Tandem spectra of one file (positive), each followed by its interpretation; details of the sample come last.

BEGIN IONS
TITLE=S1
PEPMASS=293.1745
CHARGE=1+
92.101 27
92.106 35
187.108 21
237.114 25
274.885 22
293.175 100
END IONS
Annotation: Best ion formula, uncertain: C17H25O4+. A better scan would help confirm this. The spectrum may be mixed. RT 241 s. Collision energy 30.

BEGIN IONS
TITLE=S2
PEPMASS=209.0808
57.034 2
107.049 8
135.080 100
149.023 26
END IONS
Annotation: C11H13O4+; most likely C11H12O4 as [M+H]+. No structure assigned. The spectrum may be mixed. RT 243 s. Collision energy 30.
Annotated peaks: 107.049: C7H7O+ loss of C4H6O3; 135.080: C9H11O+ loss of C2H2O3; 149.023: C8H5O3+ loss of C3H8O

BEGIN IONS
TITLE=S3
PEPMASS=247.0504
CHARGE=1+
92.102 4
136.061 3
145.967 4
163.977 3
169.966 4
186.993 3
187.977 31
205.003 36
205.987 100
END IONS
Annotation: Reads as inorganic or metal-containing ion. RT 239 s. Collision energy 30.

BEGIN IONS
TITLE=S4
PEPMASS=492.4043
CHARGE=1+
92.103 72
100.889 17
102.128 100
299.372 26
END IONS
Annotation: Best ion formula, uncertain: C30H54NO4+. Some main peaks are unassigned, so the spectrum may be mixed. RT 245 s. Collision energy 30.

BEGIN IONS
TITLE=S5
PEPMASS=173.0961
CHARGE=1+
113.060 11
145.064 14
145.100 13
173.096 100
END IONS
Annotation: Best ion formula, uncertain: C12H13O+. A better scan would help confirm this. The spectrum may be mixed. RT 241 s. Collision energy 30.

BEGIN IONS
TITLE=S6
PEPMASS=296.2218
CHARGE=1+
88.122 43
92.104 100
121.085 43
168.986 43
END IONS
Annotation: Best ion formula, uncertain: C17H30NO3+. Some main peaks are unassigned, so the spectrum may be mixed. RT 240 s. Collision energy 30.

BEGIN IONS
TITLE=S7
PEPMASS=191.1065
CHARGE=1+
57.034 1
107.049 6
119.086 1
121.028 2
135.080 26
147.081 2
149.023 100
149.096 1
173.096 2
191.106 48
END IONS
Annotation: Composition C12H15O2+; not identified further. This ion alone may not settle the call. Some main peaks are unassigned, so the spectrum may be mixed. RT 242 s. Collision energy 30.

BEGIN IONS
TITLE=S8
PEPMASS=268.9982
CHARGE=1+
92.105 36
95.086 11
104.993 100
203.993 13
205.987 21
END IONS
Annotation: Reads as salt cluster ion (C6H9O6Na4+). A better scan would help confirm this. The spectrum may be mixed. RT 242 s. Collision energy 30.

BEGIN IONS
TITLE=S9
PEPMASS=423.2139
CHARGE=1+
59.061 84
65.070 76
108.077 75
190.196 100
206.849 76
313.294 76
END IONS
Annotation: Composition C24H32NaO5+; not identified further. This ion alone may not settle the call. Some main peaks are unassigned, so the spectrum may be mixed. RT 241 s. Collision energy 30.

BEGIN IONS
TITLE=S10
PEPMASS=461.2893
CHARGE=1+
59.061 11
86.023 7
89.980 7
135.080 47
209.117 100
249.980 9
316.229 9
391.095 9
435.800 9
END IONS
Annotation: Best ion formula, uncertain: C27H41O6+. This ion alone may not settle the call. RT 242 s. Collision energy 30.
Annotated peaks: 135.080: C9H11O+; 209.117: C12H17O3+

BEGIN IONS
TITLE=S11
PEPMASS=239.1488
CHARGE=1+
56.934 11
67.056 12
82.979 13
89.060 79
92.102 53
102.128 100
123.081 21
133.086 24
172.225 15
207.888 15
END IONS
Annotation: C10H23O6+; most likely C10H22O6 as [M+H]+. No structure assigned. The spectrum may be mixed. RT 244 s. Collision energy 30.

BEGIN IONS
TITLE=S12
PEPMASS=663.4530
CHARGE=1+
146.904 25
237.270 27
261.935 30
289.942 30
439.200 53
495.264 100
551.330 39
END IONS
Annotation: Composition C42H64O4P+; not identified further. A better scan would help confirm this. RT 244 s. Collision energy 30.

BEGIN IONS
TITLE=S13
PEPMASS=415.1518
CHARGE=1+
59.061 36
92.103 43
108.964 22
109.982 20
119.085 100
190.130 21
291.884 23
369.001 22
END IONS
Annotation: Composition C21H28KO6+; not identified further. This ion alone may not settle the call. Some main peaks are unassigned, so the spectrum may be mixed. RT 237 s. Collision energy 30.

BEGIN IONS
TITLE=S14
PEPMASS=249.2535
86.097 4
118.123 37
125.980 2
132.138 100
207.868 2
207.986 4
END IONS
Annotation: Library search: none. No confident formula. RT 248 s. Collision energy 30.

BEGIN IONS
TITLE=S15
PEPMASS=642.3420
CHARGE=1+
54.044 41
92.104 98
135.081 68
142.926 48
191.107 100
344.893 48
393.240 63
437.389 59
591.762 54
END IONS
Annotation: C39H48NO7+; most likely C39H44O7 as [M+NH4]+. No structure assigned. Some main peaks are unassigned, so the spectrum may be mixed. RT 237 s. Collision energy 30.

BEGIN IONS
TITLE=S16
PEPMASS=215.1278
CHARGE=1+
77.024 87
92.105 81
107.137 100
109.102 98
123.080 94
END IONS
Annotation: Best ion formula, uncertain: C11H19O4+. A better scan would help confirm this. The spectrum may be mixed. RT 241 s. Collision energy 30.
Annotated peaks: 77.024: C2H5O3+ loss of C9H14O; 109.102: C8H13+ loss of C3H6O4; 123.080: C8H11O+ loss of C3H8O3
Possible structures for C11H18O4 [M+H]+ (probability): dimethyl 2-cyclohexylpropanedioate, COC(=O)C(C(=O)OC)C1CCCCC1, p=0.20; ethyl 5-oxo-2-propan-2-yloxane-2-carboxylate, CCOC(=O)C1(C(C)C)CCC(=O)CO1, p=0.04; not listed, p=0.76

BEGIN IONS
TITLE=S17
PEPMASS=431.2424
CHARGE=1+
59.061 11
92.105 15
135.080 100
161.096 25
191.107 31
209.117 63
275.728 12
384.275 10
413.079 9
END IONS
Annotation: C25H35O6+; most likely C25H34O6 as [M+H]+. No structure assigned. Likely class: Benzene and substituted derivatives. RT 242 s. Collision energy 30.
Annotated peaks: 135.080: C9H11O+; 161.096: C11H13O+; 191.107: C12H15O2+; 209.117: C12H17O3+

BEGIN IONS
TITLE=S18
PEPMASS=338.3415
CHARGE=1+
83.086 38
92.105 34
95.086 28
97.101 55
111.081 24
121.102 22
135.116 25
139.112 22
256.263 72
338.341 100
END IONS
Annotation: Composition C22H44NO+; not identified further. RT 246 s. Collision energy 30.
Annotated peaks: 83.086: C6H11+; 95.086: C7H11+; 97.101: C7H13+; 111.081: C7H11O+; 121.102: C9H13+; 139.112: C9H15O+ loss of C13H29N; 338.341: precursor

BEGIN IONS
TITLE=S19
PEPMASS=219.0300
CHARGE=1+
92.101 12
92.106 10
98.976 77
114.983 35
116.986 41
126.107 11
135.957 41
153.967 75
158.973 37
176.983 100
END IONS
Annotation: Reads as inorganic or metal-containing ion. The spectrum may be mixed. RT 245 s. Collision energy 30.

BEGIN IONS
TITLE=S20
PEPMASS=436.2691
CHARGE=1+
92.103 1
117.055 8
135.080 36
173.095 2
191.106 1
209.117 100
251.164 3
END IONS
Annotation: [M+NH4]+ of C24H34O6, probably CC(C)OCC(O)COc1ccc(C(C)(C)c2ccc(OCC(O)CO)cc2)cc1. Likely class: Benzene and substituted derivatives. RT 238 s. Collision energy 30.
Annotated peaks: 117.055: C5H9O3+; 135.080: C9H11O+; 209.117: C12H17O3+
Possible structures for C24H34O6 [M+NH4]+ (probability): CC(C)OCC(O)COc1ccc(C(C)(C)c2ccc(OCC(O)CO)cc2)cc1, p=0.78; not listed, p=0.22

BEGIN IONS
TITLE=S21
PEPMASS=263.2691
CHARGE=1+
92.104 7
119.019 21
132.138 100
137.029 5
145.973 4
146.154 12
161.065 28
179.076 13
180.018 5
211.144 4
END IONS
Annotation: Best ion formula, uncertain: C14H35N2O2+. RT 240 s. Collision energy 30.
Annotated peaks: 132.138: C7H18NO+ loss of C7H17NO; 146.154: C8H20NO+ loss of C6H15NO

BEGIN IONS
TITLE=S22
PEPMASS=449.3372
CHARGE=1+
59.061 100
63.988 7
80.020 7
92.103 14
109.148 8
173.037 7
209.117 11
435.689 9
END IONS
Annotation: Best ion formula, uncertain: C26H45N2O4+. RT 238 s. Collision energy 30.
Annotated peaks: 59.061: C2H7N2+; 209.117: C12H17O3+

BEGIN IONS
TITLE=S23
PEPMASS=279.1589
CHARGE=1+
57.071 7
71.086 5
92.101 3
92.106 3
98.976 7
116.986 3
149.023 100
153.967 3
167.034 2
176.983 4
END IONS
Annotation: [M+H]+ of C16H22O4; best candidate, uncertain: MEHP, CCCCC(CC)COC(=O)c1ccccc1C(=O)O. Likely class: Benzene and substituted derivatives. RT 241 s. Collision energy 30.
Annotated peaks: 57.071: C4H9+; 71.086: C5H11+; 149.023: C8H5O3+ loss of C8H18O
Possible structures for C16H22O4 [M+H]+ (probability): MEHP, CCCCC(CC)COC(=O)c1ccccc1C(=O)O, p=0.55; Dibutyl phthalate, CCCCOC(=O)c1ccccc1C(=O)OCCCC, p=0.08; Octyl hydrogen phthalate, CCCCCCCCOC(=O)c1ccccc1C(=O)O, p=0.06; Diisobutyl phthalate, CC(C)COC(=O)c1ccccc1C(=O)OCC(C)C, p=0.04; not listed, p=0.27

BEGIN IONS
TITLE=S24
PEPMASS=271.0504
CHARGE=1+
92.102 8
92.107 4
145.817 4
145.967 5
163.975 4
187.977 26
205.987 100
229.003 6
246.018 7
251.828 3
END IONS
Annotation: Reads as inorganic or metal-containing ion. RT 246 s. Collision energy 30.

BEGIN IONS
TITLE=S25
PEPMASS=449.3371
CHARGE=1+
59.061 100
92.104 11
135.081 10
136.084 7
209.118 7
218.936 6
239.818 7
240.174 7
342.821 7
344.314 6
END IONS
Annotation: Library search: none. Ranked ion formulas (unconfirmed): C26H45N2O4+ (61% of fragment height). Top candidate: [M+H]+ of C26H44N2O4. If C26H45N2O4+: main product ions: 209.118 C12H17O3+, 135.081 C9H11O+, 59.061 C2H7N2+. RT 248 s. Collision energy 30.

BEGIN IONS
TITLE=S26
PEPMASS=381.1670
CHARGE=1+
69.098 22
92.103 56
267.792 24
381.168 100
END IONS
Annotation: Composition C21H26NaO5+; not identified further. This ion alone may not settle the call. Some main peaks are unassigned, so the spectrum may be mixed. RT 248 s. Collision energy 30.

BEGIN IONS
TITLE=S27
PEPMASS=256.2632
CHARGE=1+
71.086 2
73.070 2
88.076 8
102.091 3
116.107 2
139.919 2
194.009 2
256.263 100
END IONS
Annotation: C16H34NO+; most likely C16H33NO as [M+H]+. No structure assigned. RT 243 s. Collision energy 30.
Annotated peaks: 71.086: C5H11+ loss of C11H23NO; 88.076: C4H10NO+ loss of C12H24; 102.091: C5H12NO+ loss of C11H22; 116.107: C6H14NO+ loss of C10H20; 256.263: precursor
Possible structures for C16H33NO [M+H]+ (probability): Palmitamide, CCCCCCCCCCCCCCCC(N)=O, p=0.17; 4-Dodecylmorpholine, CCCCCCCCCCCCN1CCOCC1, p=0.06; not listed, p=0.77

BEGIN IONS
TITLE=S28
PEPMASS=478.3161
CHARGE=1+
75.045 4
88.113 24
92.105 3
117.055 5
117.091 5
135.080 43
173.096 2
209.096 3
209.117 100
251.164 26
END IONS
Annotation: Best ion formula, uncertain: C27H44NO6+. Likely class: Benzene and substituted derivatives. RT 238 s. Collision energy 30.
Annotated peaks: 75.045: C3H7O2+; 117.055: C5H9O3+; 117.091: C6H13O2+; 135.080: C9H11O+; 209.117: C12H17O3+; 251.164: C15H23O3+

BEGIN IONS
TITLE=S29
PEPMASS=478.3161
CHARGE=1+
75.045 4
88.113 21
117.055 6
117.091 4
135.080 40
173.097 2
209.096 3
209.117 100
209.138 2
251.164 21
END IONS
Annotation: Best ion formula, uncertain: C27H44NO6+. Likely class: Benzene and substituted derivatives. RT 247 s. Collision energy 30.
Annotated peaks: 75.045: C3H7O2+; 117.055: C5H9O3+; 117.091: C6H13O2+; 135.080: C9H11O+; 209.117: C12H17O3+; 251.164: C15H23O3+

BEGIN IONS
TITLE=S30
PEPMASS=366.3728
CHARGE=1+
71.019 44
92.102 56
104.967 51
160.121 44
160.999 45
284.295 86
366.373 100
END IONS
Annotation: Best ion formula, uncertain: C24H48NO+. Some main peaks are unassigned, so the spectrum may be mixed. RT 247 s. Collision energy 30.

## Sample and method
Sample origin: Homo sapiens
Mass spectrometer: Thermo Q Exactive Orbitrap
This injection: method: lipidomics, positive mode; material: cultured CD34+-derived reticulocytes; extract: MeOH:MeCN:H2O (5:3:2)
Project: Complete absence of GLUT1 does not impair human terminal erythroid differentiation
